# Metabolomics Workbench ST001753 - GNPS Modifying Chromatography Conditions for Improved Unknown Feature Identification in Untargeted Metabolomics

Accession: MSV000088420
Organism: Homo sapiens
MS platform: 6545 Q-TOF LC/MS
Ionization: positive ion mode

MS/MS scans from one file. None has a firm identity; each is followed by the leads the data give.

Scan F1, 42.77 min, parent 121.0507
52.0186 ... 51 [C3H2N+ (C2H3N3 lost)] / 65.0386 ... 61 / 67.0292 ... 214 [C3H3N2+ (C2H2N2 lost)] / 77.0380 ... 80
79.0535 ... 45 / 91.0534 ... 42 / 93.0323 ... 35 / 94.0399 ... 676 [C4H4N3+ (HCN lost)]
121.0506 ... 1000 [precursor]
Annotation: Likely Purine, c1ncc2nc[nH]c2n1 (C5H4N4, [M+H]+).
Chance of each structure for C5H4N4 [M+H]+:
- Purine, c1ncc2nc[nH]c2n1, p=0.84
- something else, p=0.16

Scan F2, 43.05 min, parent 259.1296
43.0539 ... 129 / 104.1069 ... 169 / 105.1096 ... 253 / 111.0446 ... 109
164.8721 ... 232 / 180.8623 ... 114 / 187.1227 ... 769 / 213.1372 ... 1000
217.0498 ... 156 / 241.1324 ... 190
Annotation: Fragments with one fitting formula: 104.1069 C5H14NO+, 43.0539 C3H7+. Possible markers: 104.1069 (choline). No formula scored well. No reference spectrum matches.

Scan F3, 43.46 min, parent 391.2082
80.0241 ... 160 / 93.0326 ... 120 [C6H5O+] / 93.0705 ... 112 [C7H9+] / 94.0391 ... 105
136.0483 ... 174 / 147.0780 ... 104 [C8H12NaO+] / 149.0956 ... 93 [C10H13O+] / 193.0807 ... 91
221.1126 ... 1000 [C11H18NaO3+] / 391.2083 ... 357 [precursor]
Annotation: Best ion formula, uncertain: C20H32NaO6+.

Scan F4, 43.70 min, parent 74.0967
44.0499 ... 181 [C2H6N+ (C2H6 lost)] / 46.0655 ... 1000 [C2H8N+ (C2H4 lost)] / 49.9876 ... 67 / 56.9353 ... 204
74.0962 ... 157 [precursor]
Annotation: Ion formula C4H12N+; adduct and structure open. May be an in-source fragment.

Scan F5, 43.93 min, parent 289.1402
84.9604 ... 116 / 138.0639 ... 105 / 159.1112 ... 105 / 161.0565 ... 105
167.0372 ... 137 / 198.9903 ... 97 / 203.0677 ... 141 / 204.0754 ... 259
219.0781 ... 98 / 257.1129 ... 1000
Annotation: Neutral losses: CH4O to 257.1129. No formula scored well. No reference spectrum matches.

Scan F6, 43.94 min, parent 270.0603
152.1075 ... 76 [C9H14NO+] / 179.0728 ... 53 / 194.9808 ... 43 / 204.0458 ... 41 [C11H10NOS+ (CH6OS lost)]
238.0297 ... 53 / 252.0496 ... 1000 [C12H14NOS2+ (H2O lost)] / 255.0368 ... 816 / 270.0594 ... 227 [precursor]
Annotation: Best ion formula, uncertain: C12H16NO2S2+.

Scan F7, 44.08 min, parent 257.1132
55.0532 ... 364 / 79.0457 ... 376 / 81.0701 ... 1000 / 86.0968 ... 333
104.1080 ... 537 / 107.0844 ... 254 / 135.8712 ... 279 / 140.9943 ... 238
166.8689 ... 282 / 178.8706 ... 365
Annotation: Fragments with one fitting formula: 104.1080 C5H14NO+, 86.0968 C5H12N+, 81.0701 C6H9+, 55.0532 C4H7+. Possible markers: 104.1080 (choline), 86.0968 (leucine or isoleucine immonium). No formula scored well. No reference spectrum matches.

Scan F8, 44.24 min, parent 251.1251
43.0540 ... 484 [C3H7+] / 67.0546 ... 474 [C5H7+] / 69.0713 ... 672 / 85.0634 ... 544 [C5H9O+]
93.0703 ... 667 [C7H9+] / 98.9832 ... 1000 / 129.0663 ... 522 / 133.1017 ... 637 [C10H13+]
134.9861 ... 475 / 203.0130 ... 771
Annotation: Best ion formula, uncertain: C12H20NaO4+.

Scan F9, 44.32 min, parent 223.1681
55.0179 ... 127 [C3H3O+] / 57.0698 ... 269 [C4H9+] / 67.0538 ... 269 [C5H7+] / 79.0535 ... 442 [C6H7+]
81.0698 ... 214 [C6H9+] / 93.0698 ... 755 [C7H9+] / 95.0849 ... 183 [C7H11+] / 107.0853 ... 213 [C8H11+]
163.0735 ... 245 / 181.0839 ... 1000
Annotation: Ion formula C14H23O2+; adduct and structure open.

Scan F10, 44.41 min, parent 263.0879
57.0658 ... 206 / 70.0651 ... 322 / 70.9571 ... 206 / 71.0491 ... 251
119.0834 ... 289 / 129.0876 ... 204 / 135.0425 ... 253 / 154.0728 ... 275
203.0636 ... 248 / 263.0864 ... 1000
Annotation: Fragments with one fitting formula: 70.0651 C4H8N+. Possible markers: 70.0651 (proline immonium). No formula scored well. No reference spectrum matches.

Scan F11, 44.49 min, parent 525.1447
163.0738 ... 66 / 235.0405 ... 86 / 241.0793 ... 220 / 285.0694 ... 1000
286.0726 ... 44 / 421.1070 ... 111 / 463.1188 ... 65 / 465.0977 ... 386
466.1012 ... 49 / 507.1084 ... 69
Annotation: Tentative formulas, best first: C21H25N4O12+ (94% of fragment height). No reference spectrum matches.

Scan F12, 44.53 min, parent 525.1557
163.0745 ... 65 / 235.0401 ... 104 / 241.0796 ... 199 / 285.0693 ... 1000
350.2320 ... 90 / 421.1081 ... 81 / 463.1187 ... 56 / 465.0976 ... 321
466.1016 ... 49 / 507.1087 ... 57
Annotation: Tentative formulas, best first: C19H29N2O15+ (90% of fragment height). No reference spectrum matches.

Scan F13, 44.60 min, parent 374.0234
137.0136 ... 1000 [C4H6N2NaS+] / 206.0332 ... 106 / 234.0192 ... 48 / 259.9965 ... 276
374.0221 ... 63 [precursor]
Annotation: Likely Meloxicam, Cc1cnc(NC(=O)C2=C(O)c3ccccc3S(=O)(=O)N2C)s1 (C14H13N3O4S2, [M+Na]+).
Chance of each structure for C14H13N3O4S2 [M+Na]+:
- Meloxicam, Cc1cnc(NC(=O)C2=C(O)c3ccccc3S(=O)(=O)N2C)s1, p=0.89
- Cc1csc(NC(=O)C2=C(O)c3ccccc3S(=O)(=O)N2C)n1, p=0.05
- something else, p=0.06

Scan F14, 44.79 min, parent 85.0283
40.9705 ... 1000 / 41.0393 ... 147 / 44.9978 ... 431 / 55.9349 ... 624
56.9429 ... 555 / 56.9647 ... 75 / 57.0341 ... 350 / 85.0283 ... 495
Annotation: Neutral losses: CO to 57.0341, CO2 to 41.0393. Fragments with one fitting formula: 57.0341 C3H5O+, 41.0393 C3H5+. No formula scored well. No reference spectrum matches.

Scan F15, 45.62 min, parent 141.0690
43.0177 ... 35 / 55.9450 ... 97 / 56.9425 ... 125 / 67.9351 ... 143
72.9359 ... 36 / 115.0542 ... 798 [C9H7+ (C2H2 lost)] / 141.0692 ... 1000 [precursor]
Annotation: Best ion formula, uncertain: C11H9+.
Chance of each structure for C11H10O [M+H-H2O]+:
- 1-naphthalenemethanol, OCc1cccc2ccccc12, p=0.36
- 2-naphthalenemethanol, OCc1ccc2ccccc2c1, p=0.09
- something else, p=0.55
